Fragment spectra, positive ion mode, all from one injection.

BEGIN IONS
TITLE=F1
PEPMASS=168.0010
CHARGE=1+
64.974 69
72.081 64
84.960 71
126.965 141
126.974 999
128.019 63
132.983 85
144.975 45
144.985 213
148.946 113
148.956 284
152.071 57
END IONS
Reads as inorganic or metal-containing ion. Retention time: 14 s.

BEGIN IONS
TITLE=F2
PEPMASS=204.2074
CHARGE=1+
60.056 643
84.081 84 C5H10N+
112.112 308 C7H14N+ (C3H12N2O lost)
116.107 76 C6H14NO+ (C4H12N2 lost)
129.139 520 C7H17N2+ (C3H9NO lost)
130.123 999 C7H16NO+ (C3H10N2 lost)
144.934 52
148.957 61
186.912 193
204.207 68 C10H26N3O+ precursor
END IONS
Tentatively 4-[3-(3-aminopropylamino)propylamino]butan-1-ol, NCCCNCCCNCCCCO (C10H25N3O, [M+H]+). Retention time: 15 s.
Possible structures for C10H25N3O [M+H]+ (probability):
  54% 4-[3-(3-aminopropylamino)propylamino]butan-1-ol, NCCCNCCCNCCCCO
  46% none of these

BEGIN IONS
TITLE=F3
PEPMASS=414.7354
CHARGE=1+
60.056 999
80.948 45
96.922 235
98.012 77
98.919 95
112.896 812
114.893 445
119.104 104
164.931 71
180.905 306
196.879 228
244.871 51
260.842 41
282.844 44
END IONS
Reads as inorganic or metal-containing ion. Retention time: 16 s.

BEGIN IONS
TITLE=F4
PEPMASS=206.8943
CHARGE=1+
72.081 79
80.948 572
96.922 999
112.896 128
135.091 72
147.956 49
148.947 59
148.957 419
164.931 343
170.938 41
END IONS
Reads as inorganic or metal-containing ion. Retention time: 17 s.

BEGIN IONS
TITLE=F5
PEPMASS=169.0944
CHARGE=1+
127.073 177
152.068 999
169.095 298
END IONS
Ion C4H9N8+, likely [M+H]+ of C4H8N8; structure open. Retention time: 22 s.
Possible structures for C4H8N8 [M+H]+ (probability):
  49% 2-(4,6-diamino-1,3,5-triazin-2-yl)guanidine, NC(N)=Nc1nc(N)nc(N)n1
  51% none of these

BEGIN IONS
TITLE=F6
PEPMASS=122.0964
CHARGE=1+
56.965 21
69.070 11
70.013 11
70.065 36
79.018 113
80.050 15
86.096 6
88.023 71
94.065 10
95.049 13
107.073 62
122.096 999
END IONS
Ion C8H12N+, likely [M+H]+ of C8H11N; structure open. Retention time: 24 s.

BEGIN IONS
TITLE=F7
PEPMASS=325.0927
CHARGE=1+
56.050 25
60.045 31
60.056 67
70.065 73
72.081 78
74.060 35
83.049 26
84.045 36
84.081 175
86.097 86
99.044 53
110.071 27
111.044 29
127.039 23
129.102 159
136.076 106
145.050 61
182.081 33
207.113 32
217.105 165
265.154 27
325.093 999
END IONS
Fragments with one fitting formula: 136.076 C8H10NO+, 127.039 C6H7O3+, 99.044 C5H7O2+, 86.097 C5H12N+, 84.081 C5H10N+, 84.045 C4H6NO+, 74.060 C3H8NO+, 72.081 C4H10N+, 70.065 C4H8N+, 60.045 C2H6NO+, 56.050 C3H6N+. Retention time: 28 s.

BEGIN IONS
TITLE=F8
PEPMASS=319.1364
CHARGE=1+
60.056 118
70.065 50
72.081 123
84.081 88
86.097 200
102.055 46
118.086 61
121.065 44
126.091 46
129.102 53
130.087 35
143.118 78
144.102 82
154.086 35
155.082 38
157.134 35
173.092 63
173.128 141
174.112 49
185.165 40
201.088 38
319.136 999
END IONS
Fragments with one fitting formula: 157.134 C8H17N2O+, 155.082 C7H11N2O2+, 154.086 C8H12NO2+, 144.102 C7H14NO2+, 143.118 C7H15N2O+, 130.087 C6H12NO2+, 118.086 C5H12NO2+, 102.055 C4H8NO2+, 86.097 C5H12N+, 84.081 C5H10N+, 72.081 C4H10N+, 70.065 C4H8N+. Retention time: 29 s.

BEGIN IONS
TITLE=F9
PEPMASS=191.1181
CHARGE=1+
86.096 97 C5H12N+
87.044 78
87.100 53
100.076 78 C5H10NO+ (C6H5N lost)
126.092 142 C7H12NO+ (C4H3N lost)
139.982 57
144.102 114
148.076 160 C9H10NO+ (C2H5N lost)
156.077 41
160.076 999 C10H10NO+ (CH5N lost)
161.079 62
167.977 85
172.097 61
191.117 48 C11H15N2O+ precursor
END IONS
Ion C11H15N2O+, likely [M+H]+ of C11H14N2O; structure open. Class: Indoles and derivatives. Retention time: 32 s.
Possible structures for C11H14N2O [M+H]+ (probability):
  46% N-Methylserotonin, CNCCc1c[nH]c2ccc(O)cc12
  19% Norpsilocin, CNCCc1c[nH]c2cccc(O)c12
  35% none of these

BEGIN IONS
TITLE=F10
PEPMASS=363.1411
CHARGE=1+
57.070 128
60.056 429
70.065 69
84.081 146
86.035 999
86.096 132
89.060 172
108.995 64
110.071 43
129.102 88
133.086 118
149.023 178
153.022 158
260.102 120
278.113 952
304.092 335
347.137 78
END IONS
Fragments with one fitting formula: 133.086 C6H13O3+, 129.102 C6H13N2O+, 89.060 C4H9O2+, 86.096 C5H12N+, 84.081 C5H10N+, 70.065 C4H8N+, 57.070 C4H9+. Candidate ion formulas, none certain: C15H19N6O5+ (score 0.22, explains 89%). Retention time: 40 s.

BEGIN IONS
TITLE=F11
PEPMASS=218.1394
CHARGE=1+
60.056 52
69.070 117 C5H9+
70.066 104 C4H8N+
72.081 66 C4H10N+
84.081 56 C5H10N+
86.060 200 C4H8NO+
86.097 304 C5H12N+
95.049 45 C6H7O+
100.076 66 C5H10NO+
112.075 63 C6H10NO+
120.081 999 C8H10N+ (C2H10O4 lost)
121.084 116
122.069 43
154.087 114 C8H12NO2+ (C2H8O2 lost)
154.942 155
158.082 54 C7H12NO3+ (C3H8O lost)
172.953 519
175.119 213
190.963 191
194.944 599
195.943 53
195.970 42
END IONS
Tentative composition C10H20NO4+. Retention time: 48 s.

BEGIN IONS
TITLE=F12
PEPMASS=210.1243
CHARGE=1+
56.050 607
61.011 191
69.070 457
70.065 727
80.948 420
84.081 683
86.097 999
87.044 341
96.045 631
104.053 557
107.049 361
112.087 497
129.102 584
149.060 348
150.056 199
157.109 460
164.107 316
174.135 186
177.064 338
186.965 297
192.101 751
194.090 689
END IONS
Fragments with one fitting formula: 107.049 C7H7O+, 96.045 C5H6NO+, 87.044 C4H7O2+, 86.097 C5H12N+, 84.081 C5H10N+, 70.065 C4H8N+, 69.070 C5H9+, 56.050 C3H6N+. Retention time: 54 s.

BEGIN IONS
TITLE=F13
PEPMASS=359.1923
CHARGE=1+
56.050 25 C3H6N+
60.056 19
70.065 110 C4H8N+
72.081 130 C4H10N+
84.045 35 C4H6NO+
84.081 197 C5H10N+
86.097 483 C5H12N+
103.111 23 C6H15O+
110.072 29 C5H8N3+
120.081 22 C8H10N+
129.102 220 C6H13N2O+
136.076 25 C8H10NO+
160.039 23 C9H6NO2+
168.194 24
199.180 100 C11H23N2O+
295.175 119 C14H23N4O3+ (CH2O2 + H2O lost)
313.186 272 C14H25N4O4+ (CH2O2 lost)
359.193 999 C15H27N4O6+ precursor
END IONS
Tentative composition C15H27N4O6+. Retention time: 56 s.

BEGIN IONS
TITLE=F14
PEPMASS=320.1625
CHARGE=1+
55.055 72 C4H7+
56.050 92 C3H6N+
60.056 77
70.065 224 C4H8N+
72.081 999 C4H10N+
74.060 79 C3H8NO+
84.045 112 C4H6NO+
84.081 338 C5H10N+
86.096 463 C5H12N+
102.055 56 C4H8NO2+
104.053 94 C4H10NS+
110.071 87 C5H8N3+
129.102 406 C6H13N2O+
136.076 256 C8H10NO+
139.172 53
143.117 582 C7H15N2O+
150.058 654 C5H12NO2S+
162.035 56
171.113 302 C8H15N2O2+
217.136 82 C10H21N2OS+
221.096 331 C8H17N2O3S+ (C5H9NO lost)
262.096 61
END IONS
Ion C13H26N3O4S+, likely [M+H]+ of C13H25N3O4S; structure open. Retention time: 58 s.
Possible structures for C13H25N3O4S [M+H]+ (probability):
  28% Val-Ala-Met, CSCCC(NC(=O)C(C)NC(=O)C(N)C(C)C)C(=O)O
  72% none of these

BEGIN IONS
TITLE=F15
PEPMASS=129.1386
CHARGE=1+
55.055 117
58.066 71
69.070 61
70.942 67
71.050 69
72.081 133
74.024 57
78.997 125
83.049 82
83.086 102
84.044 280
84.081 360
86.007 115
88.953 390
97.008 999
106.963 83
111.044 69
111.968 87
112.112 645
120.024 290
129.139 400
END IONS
Ion C7H17N2+, likely [M+H]+ of C7H16N2; structure open. Some main peaks are unassigned, so the spectrum may be mixed. Retention time: 59 s.

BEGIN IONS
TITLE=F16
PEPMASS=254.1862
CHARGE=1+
55.055 100 C4H7+
57.070 158 C4H9+
70.065 81 C4H8N+
71.086 94 C5H11+
72.081 100 C4H10N+
84.081 253 C5H10N+
85.101 62 C6H13+
86.097 86 C5H12N+
87.044 183 C4H7O2+
95.060 999 C5H7N2+
101.060 77 C5H9O2+
112.087 797 C5H10N3+
120.081 81 C8H10N+
129.102 171 C6H13N2O+
140.071 75 C7H10NO2+
149.071 66
154.050 99
177.066 211
213.923 404
218.165 74 C13H20N3+ (2 H2O lost)
236.176 517 C13H22N3O+ (H2O lost)
254.186 897 C13H24N3O2+ precursor
END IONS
Ion C13H24N3O2+, likely [M+H]+ of C13H23N3O2; structure open. Class: Fatty Acyls. Retention time: 68 s.

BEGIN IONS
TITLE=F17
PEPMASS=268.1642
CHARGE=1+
70.065 56 C4H8N+
72.081 52 C4H10N+
84.081 69 C5H10N+
86.096 157 C5H12N+
95.060 999 C5H7N2+
96.044 149 C5H6NO+
110.071 46 C5H8N3+
112.087 344 C5H10N3+
118.086 55 C5H12NO2+
120.081 161 C8H10N+
129.102 47 C6H13N2O+
136.062 42
142.086 149 C7H12NO2+
151.076 187 C9H11O2+
209.129 114 C11H17N2O2+ (C2H5NO lost)
250.155 57 C13H20N3O2+ (H2O lost)
268.166 711 C13H22N3O3+ precursor
END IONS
Tentative composition C13H22N3O3+. A better scan would help confirm this. Retention time: 70 s.

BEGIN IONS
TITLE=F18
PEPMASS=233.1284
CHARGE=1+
86.097 57 C5H12N+
102.055 999 C4H8NO2+ (piece *C(C(=O)O)N(C)C)
144.081 48 C10H10N+ (C3H7NO2 lost)
146.060 293 C9H8NO+ (C4H9NO lost)
188.071 774 C11H10NO2+ (C2H7N lost)
189.074 48
233.128 138 C13H17N2O2+ precursor
END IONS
[M+H]+ of C13H16N2O2, probably 2-(dimethylamino)-3-(1H-indol-3-yl)propanoic acid, CN(C)C(Cc1c[nH]c2ccccc12)C(=O)O. Class: Indoles and derivatives. Retention time: 73 s.
Possible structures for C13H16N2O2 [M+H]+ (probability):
  78% 2-(dimethylamino)-3-(1H-indol-3-yl)propanoic acid, CN(C)C(Cc1c[nH]c2ccccc12)C(=O)O
  22% none of these

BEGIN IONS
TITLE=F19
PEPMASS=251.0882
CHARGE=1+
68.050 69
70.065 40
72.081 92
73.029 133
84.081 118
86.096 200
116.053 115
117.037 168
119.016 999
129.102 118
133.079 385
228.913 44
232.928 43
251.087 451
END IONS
Fragments with one fitting formula: 73.029 C3H5O2+. Candidate ion formulas, none certain: C9H19N2O2S2+ (score 0.46, explains 88%). Retention time: 78 s.

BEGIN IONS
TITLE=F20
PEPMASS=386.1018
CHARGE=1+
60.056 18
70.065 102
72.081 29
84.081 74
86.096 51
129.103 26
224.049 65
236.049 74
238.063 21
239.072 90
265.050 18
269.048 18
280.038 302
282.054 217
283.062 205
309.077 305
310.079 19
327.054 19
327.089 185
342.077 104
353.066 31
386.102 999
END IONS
Neutral losses: C6H10O5 to 224.049. Candidate ion formulas, none certain: C23H16NO5+ (score 0.67, explains 92%); C15H20N3O7S+ (score 0.33, explains 100%). If C23H16NO5+: main product ions: 342.077 C21H12NO4+, 309.077 C18H13O5+, 265.050 C16H9O4+. Retention time: 79 s.

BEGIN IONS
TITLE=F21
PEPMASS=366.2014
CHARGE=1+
70.065 70 C4H8N+
72.081 148 C4H10N+
84.081 203 C5H10N+
86.096 461 C5H12N+
90.977 65
120.081 177 C8H10N+
129.102 61 C6H13N2O+
136.076 999 C8H10NO+
137.079 48
203.139 64 C9H19N2O3+
249.160 510 C14H21N2O2+
277.154 131 C15H21N2O3+ (C3H7NO2 lost)
END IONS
Tentatively Tyr-Leu-Ala, CC(C)CC(NC(=O)C(N)Cc1ccc(O)cc1)C(=O)NC(C)C(=O)O or a related isomer (C18H27N3O5, [M+H]+). Retention time: 85 s.
Possible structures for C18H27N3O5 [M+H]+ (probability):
  8% Tyr-Leu-Ala, CC(C)CC(NC(=O)C(N)Cc1ccc(O)cc1)C(=O)NC(C)C(=O)O
  3% Tyr-Ile-Ala, CCC(C)C(NC(=O)C(N)Cc1ccc(O)cc1)C(=O)NC(C)C(=O)O
  89% none of these

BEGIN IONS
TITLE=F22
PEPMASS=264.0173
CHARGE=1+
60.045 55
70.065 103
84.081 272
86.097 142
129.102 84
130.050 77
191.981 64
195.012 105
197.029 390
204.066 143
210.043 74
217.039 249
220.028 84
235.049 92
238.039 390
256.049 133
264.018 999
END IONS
Neutral losses: CO2 to 220.028. Fragments with one fitting formula: 130.050 C5H8NO3+, 70.065 C4H8N+, 60.045 C2H6NO+. Retention time: 94 s.

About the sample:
Source: Homo sapiens
MS platform: Q Exactive
Method: C18 RP UHPLC positive, Q Exactive
Treatment: stored in buffer
Material: stool
Dataset: Neurogerm Core buffer-stored samples.
Keywords: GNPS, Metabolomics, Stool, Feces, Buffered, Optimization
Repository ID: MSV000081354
